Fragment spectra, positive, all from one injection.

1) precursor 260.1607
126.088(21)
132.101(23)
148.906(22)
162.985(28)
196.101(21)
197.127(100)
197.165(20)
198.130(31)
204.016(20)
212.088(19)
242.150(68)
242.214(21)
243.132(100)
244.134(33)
Best ion formula, uncertain: C11H22N3O4+. RT 0.4 min.

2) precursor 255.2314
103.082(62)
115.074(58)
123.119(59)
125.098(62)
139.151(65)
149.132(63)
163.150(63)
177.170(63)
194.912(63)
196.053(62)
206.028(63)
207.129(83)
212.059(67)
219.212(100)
Best ion formula, uncertain: C16H31O2+. Some main peaks are unassigned, so the spectrum may be mixed. RT 1.4 min.

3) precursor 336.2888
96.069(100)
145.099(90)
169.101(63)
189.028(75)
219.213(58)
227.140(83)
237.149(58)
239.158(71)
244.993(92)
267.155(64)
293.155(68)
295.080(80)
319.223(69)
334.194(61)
Best ion formula, uncertain: C19H39NNaO2+. Another ion of the same compound would help confirm this. Some main peaks are unassigned, so the spectrum may be mixed. RT 5.8 min.

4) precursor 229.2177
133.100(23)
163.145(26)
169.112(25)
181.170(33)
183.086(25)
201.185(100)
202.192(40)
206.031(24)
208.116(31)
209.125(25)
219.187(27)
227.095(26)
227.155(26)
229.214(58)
Best ion formula, uncertain: C14H29O2+. Some main peaks are unassigned, so the spectrum may be mixed. RT 7.9 min.

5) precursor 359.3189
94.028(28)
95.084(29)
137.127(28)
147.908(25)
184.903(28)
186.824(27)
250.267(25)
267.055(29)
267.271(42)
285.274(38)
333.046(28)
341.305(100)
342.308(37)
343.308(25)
Ion formula C21H43O4+; adduct and structure open. This scan alone may not settle the call. Some main peaks are unassigned, so the spectrum may be mixed. RT 8.0 min.

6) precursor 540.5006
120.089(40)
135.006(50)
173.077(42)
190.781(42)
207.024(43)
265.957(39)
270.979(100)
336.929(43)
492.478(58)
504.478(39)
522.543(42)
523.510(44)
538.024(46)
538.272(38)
Best ion formula, uncertain: C33H66NO4+. This scan alone may not settle the call. Some main peaks are unassigned, so the spectrum may be mixed. RT 9.7 min.

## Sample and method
Source: Homo sapiens
Mass spectrometer: maXis
Study design: Skin swabs from many body sites of two healthy volunteers were analysed by LC-MS/MS to map the molecular composition of the skin surface in 3D. Beauty products used by the subjects and blanks are also included.
Material: skin swab
Clinical group: healthy
Method: electrospray ionization (positive), C18 reverse phase, maXis Impact
Extract: ethanol-water (1:1)
Dataset: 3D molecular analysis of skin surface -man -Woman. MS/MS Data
